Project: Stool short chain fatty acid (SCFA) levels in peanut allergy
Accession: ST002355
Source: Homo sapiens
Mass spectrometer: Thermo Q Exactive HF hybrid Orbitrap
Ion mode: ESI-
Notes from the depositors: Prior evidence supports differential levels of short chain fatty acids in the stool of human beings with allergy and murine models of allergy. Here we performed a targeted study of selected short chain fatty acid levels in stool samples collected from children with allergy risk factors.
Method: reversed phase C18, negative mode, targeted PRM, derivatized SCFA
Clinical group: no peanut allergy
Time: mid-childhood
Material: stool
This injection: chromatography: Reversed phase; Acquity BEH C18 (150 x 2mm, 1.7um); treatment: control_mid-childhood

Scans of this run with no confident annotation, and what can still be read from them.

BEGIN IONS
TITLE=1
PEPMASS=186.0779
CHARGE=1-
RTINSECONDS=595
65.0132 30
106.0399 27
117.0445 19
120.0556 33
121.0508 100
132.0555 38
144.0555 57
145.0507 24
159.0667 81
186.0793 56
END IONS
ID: Neutral losses: HCN to 159.0667. Low-mass fragments fit 159.0667 C8H7N4-.

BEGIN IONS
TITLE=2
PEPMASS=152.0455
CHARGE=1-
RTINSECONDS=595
67.0289 95 C3H3N2-
81.0446 80 C4H5N2-
82.0398 48 C3H4N3-
109.0398 87 C5H5N2O-
110.0237 67 C5H4NO2-
110.0349 73 C4H4N3O-
110.0713 44
125.0346 100 C5H5N2O2-
134.0354 47 C6H4N3O-
152.0453 91 C6H6N3O2- precursor
END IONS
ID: Best ion formula, uncertain: C6H6N3O2-. Confidence 0.77.

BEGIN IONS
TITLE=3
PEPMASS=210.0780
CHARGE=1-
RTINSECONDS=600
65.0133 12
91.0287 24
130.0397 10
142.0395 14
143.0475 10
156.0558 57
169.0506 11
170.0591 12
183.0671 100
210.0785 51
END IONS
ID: Neutral losses: HCN to 183.0671. Low-mass fragments fit 156.0558 C9H6N3-.

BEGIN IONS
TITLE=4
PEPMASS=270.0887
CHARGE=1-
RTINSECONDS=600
92.0251 7 C4H2N3-
117.0333 6 C8H5O- from *C(=O)Cc1ccccc1
122.0236 41 C6H4NO2- from *c1ccc([N+](=O)[O-])cc1
132.0445 10 C8H6NO- from *NC(=O)Cc1ccccc1
137.0346 31 C6H5N2O2- from *Nc1ccc([N+](=O)[O-])cc1
150.0186 24 C7H4NO3-
152.0456 38 C6H6N3O2- from *NNc1ccc([N+](=O)[O-])cc1
178.0249 40 C7H4N3O3- from *C(=O)NNc1ccc([N+](=O)[O-])cc1
227.0820 20 C13H11N2O2-
270.0882 100 C14H12N3O3- precursor
END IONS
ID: Likely N'-(4-nitrophenyl)-2-phenylacetohydrazide, O=C(Cc1ccccc1)NNc1ccc([N+](=O)[O-])cc1 (C14H13N3O3, [M-H]-). Confidence 0.74.
Chance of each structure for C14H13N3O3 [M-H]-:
N'-(4-nitrophenyl)-2-phenylacetohydrazide, O=C(Cc1ccccc1)NNc1ccc([N+](=O)[O-])cc1: 0.74
not listed: 0.26

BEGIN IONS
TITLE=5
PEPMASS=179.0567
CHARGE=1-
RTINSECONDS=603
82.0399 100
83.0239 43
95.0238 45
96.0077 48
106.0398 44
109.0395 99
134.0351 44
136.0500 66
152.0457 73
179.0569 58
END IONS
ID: Neutral losses: HCN to 152.0457, HNCO to 136.0500, CH3NO to 134.0351. Low-mass fragments fit 152.0457 C6H6N3O2-, 134.0351 C6H4N3O-.

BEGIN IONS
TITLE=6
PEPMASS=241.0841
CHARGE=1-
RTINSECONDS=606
65.0132 60
82.0397 35
106.0397 80 C5H4N3-
130.0394 28
132.0562 28 C7H6N3-
157.0509 31 C8H5N4-
171.0668 69 C9H7N4-
187.0615 66 C9H7N4O-
214.0735 100 C10H8N5O-
241.0848 55 C11H9N6O- precursor
END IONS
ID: Best ion formula, uncertain: C11H9N6O-. Confidence 0.79.

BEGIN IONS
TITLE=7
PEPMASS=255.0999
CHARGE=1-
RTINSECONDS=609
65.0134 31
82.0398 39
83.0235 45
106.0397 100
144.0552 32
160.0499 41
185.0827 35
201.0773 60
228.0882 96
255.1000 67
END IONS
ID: Neutral losses: HCN to 228.0882.

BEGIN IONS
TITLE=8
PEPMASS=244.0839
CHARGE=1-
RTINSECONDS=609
82.0401 42 C3H4N3-
83.0238 61
106.0399 100 C5H4N3-
121.0393 55
132.0549 42
133.0505 43 C6H5N4-
134.0346 58 C6H4N3O-
148.0503 61 C7H6N3O-
187.0613 43 C9H7N4O-
217.0724 82 C10H9N4O2-
END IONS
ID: Best ion formula, uncertain: C11H10N5O2-. Confidence 0.79.

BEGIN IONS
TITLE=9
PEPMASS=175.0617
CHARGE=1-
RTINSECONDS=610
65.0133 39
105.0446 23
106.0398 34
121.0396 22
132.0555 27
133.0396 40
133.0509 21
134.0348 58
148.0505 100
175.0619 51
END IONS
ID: Best ion formula, uncertain: C7H11O5-. Much of the strong signal is not assigned to this ion.

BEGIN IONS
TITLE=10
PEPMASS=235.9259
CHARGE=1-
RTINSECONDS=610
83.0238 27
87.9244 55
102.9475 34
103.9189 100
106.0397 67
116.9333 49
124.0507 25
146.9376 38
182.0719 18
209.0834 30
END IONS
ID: Likely inorganic or metal-containing ion. A better scan would help confirm this. Confidence 0.78. The spectrum may be mixed.

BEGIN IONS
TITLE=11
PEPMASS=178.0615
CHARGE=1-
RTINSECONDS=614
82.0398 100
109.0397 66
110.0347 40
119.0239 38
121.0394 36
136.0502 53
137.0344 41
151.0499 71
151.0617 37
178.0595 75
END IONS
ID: Neutral losses: HCN to 151.0499, C2H2O to 136.0502.

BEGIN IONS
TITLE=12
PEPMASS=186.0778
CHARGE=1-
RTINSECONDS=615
65.0132 28
106.0399 24 C5H4N3-
117.0449 16 C7H5N2-
120.0556 25 C6H6N3-
121.0508 100 C5H5N4-
132.0552 34
144.0555 51 C8H6N3-
145.0508 25 C7H5N4-
159.0668 72 C8H7N4-
186.0792 52 C9H8N5- precursor
END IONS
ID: Best ion formula, uncertain: C9H8N5-. This spectrum alone may not be enough to confirm it. Confidence 0.70.

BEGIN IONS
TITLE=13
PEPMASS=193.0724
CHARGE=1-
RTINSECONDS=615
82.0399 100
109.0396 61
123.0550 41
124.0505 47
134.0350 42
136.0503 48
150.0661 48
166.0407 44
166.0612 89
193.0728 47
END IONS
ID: Neutral losses: HCN to 166.0612, HNCO to 150.0661. Low-mass fragments fit 166.0612 C7H8N3O2-, 134.0350 C6H4N3O-.

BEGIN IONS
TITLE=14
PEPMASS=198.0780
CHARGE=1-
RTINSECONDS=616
65.0133 21 C3HN2-
91.0288 10 C5H3N2-
105.0446 11 C6H5N2-
106.0404 13 C5H4N3-
130.0399 12 C7H4N3-
144.0557 21 C8H6N3-
156.0558 29 C9H6N3-
157.0510 23 C8H5N4-
171.0668 100 C9H7N4-
198.0788 44 C10H8N5- precursor
END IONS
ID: Best ion formula, uncertain: C10H8N5-. Confidence 0.62.

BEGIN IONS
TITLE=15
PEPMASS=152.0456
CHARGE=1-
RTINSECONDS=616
67.0289 100 C3H3N2-
81.0446 99 C4H5N2-
82.0398 53 C3H4N3-
95.0238 54 C4H3N2O-
109.0396 92 C5H5N2O-
110.0238 53 C5H4NO2-
110.0348 94 C4H4N3O-
111.0189 54 C4H3N2O2-
125.0348 94 C5H5N2O2-
152.0450 90 C6H6N3O2- precursor
END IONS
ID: Best ion formula, uncertain: C6H6N3O2-. Confidence 0.77.

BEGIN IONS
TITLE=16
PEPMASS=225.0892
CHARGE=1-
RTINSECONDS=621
65.0133 22
106.0400 42 C5H4N3-
156.0553 51 C9H6N3-
157.0509 39 C8H5N4-
159.0667 15 C8H7N4-
171.0668 44 C9H7N4-
183.0664 29 C10H7N4-
185.0698 31 C9H7N5-•
198.0794 100
225.0905 43 C11H9N6- precursor
END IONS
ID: Best ion formula, uncertain: C11H9N6-. Confidence 0.69.

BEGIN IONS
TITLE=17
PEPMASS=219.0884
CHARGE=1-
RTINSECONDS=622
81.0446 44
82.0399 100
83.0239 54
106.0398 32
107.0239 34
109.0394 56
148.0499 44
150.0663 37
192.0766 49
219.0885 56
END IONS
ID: The ion at 109.0394 would be the monomer if this is a proton-bound dimer. Neutral losses: HCN to 192.0766. Low-mass fragments fit 150.0663 C7H8N3O-. The spectrum may be mixed.

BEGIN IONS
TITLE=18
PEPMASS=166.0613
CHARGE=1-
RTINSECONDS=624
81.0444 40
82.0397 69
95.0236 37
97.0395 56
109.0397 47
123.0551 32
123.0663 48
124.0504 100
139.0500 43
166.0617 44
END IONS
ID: Neutral losses: HCN to 139.0500, C2H2O to 124.0504, HNCO to 123.0551.

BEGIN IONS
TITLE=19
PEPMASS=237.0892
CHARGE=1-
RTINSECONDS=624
65.0132 23
106.0399 53 C5H4N3-
144.0552 16 C8H6N3-
171.0666 17 C9H7N4-
172.0619 61 C8H6N5-
183.0677 38 C10H7N4-
195.0671 26 C11H7N4-
196.0615 21 C10H6N5-
210.0785 71 C11H8N5-
237.0896 100 C12H9N6- precursor
END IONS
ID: Best ion formula, uncertain: C12H9N6-. Confidence 0.70.

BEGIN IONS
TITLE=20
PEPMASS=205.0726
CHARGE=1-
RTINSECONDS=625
65.9974 48 C3NO-
82.0399 58 C3H4N3-
83.0239 51 C3H3N2O-
109.0394 40 C5H5N2O-
121.0394 43 C6H5N2O-
136.0503 41 C6H6N3O-
148.0507 51 C7H6N3O-
162.0661 43 C8H8N3O-
178.0614 100 C8H8N3O2-
205.0709 73 C9H9N4O2- precursor
END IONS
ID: Best ion formula, uncertain: C9H9N4O2-. May be an in-source fragment. Confidence 0.75.

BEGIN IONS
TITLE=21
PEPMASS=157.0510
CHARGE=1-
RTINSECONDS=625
65.0133 25 C3HN2-
81.0443 3
89.0133 17
91.0290 15 C5H3N2-
92.0241 2
105.0443 2
115.0290 38
116.0241 9
130.0399 100 C7H4N3-
157.0509 76 C8H5N4- precursor
END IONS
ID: C8H5N4-; most likely C8H6N4 as [M-H]-. No structure assigned. Confidence 0.86.

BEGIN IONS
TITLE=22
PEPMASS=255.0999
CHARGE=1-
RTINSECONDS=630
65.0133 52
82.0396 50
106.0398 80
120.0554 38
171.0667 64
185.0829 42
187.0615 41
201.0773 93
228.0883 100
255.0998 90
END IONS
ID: Neutral losses: HCN to 228.0883. Low-mass fragments fit 171.0667 C9H7N4-.

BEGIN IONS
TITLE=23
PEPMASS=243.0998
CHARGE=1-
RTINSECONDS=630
65.0132 49
82.0398 100 C3H4N3-
83.0238 74
106.0399 61 C5H4N3-
121.0505 51
132.0556 62 C7H6N3-
160.0507 49 C8H6N3O-
173.0820 50 C9H9N4-
216.0878 89 C10H10N5O-
243.0984 70 C11H11N6O- precursor
END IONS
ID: Best ion formula, uncertain: C11H11N6O-. Confidence 0.62. The spectrum may be mixed.

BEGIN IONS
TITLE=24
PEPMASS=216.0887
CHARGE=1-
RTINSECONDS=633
65.0133 39 C3HN2-
82.0399 48 C3H4N3-
106.0394 43
132.0557 26 C7H6N3-
147.0668 36 C7H7N4-
148.0507 31 C7H6N3O-
162.0666 41 C8H8N3O-
175.0619 29 C8H7N4O-
189.0779 100 C9H9N4O-
216.0886 79 C10H10N5O- precursor
END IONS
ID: Best ion formula, uncertain: C10H10N5O-. Confidence 0.76.

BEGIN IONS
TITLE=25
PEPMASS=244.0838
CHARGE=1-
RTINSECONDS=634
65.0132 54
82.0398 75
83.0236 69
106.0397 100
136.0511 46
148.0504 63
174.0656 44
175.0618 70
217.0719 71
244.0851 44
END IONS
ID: Neutral losses: HCN to 217.0719.

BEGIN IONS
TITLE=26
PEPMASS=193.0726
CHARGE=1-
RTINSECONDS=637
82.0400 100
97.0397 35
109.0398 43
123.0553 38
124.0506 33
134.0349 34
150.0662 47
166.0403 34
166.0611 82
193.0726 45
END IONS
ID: Neutral losses: HCN to 166.0611, HNCO to 150.0662. Low-mass fragments fit 166.0611 C7H8N3O2-.

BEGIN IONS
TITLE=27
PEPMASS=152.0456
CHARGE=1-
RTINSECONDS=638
67.0288 100
68.0130 50 C3H2NO-
81.0446 91 C4H5N2-
82.0398 51 C3H4N3-
109.0397 85 C5H5N2O-
110.0238 59 C5H4NO2-
110.0345 70
110.0709 47
125.0344 96 C5H5N2O2-
152.0453 94 C6H6N3O2- precursor
END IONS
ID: Best ion formula, uncertain: C6H6N3O2-. Confidence 0.77.

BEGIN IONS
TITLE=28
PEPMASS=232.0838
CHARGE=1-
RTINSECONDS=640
82.0400 100 C3H4N3-
83.0239 100 C3H3N2O-
106.0398 51 C5H4N3-
120.0556 47 C6H6N3-
121.0392 42
134.0349 55 C6H4N3O-
162.0660 45 C8H8N3O-
175.0621 49 C8H7N4O-
205.0721 81 C9H9N4O2-
232.0843 63 C10H10N5O2- precursor
END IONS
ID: Best ion formula, uncertain: C10H10N5O2-. Confidence 0.76.

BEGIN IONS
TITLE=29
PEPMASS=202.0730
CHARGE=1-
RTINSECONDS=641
65.0134 29 C3HN2-
82.0399 35 C3H4N3-
106.0400 33 C5H4N3-
132.0556 41 C7H6N3-
133.0396 29 C7H5N2O-
134.0348 23 C6H4N3O-
148.0504 29 C7H6N3O-
162.0540 27 C7H6N4O-•
175.0620 100 C8H7N4O-
202.0739 49 C9H8N5O- precursor
END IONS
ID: Best ion formula, uncertain: C9H8N5O-. Confidence 0.64.

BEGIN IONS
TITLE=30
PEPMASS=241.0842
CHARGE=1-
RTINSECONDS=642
65.0132 42
106.0392 74
133.0505 32 C6H5N4-
144.0560 32 C8H6N3-
157.0509 37 C8H5N4-
171.0665 50 C9H7N4-
172.0626 33 C8H6N5-
187.0616 49 C9H7N4O-
214.0727 100 C10H8N5O-
241.0852 43 C11H9N6O- precursor
END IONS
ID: Best ion formula, uncertain: C11H9N6O-. Confidence 0.79.
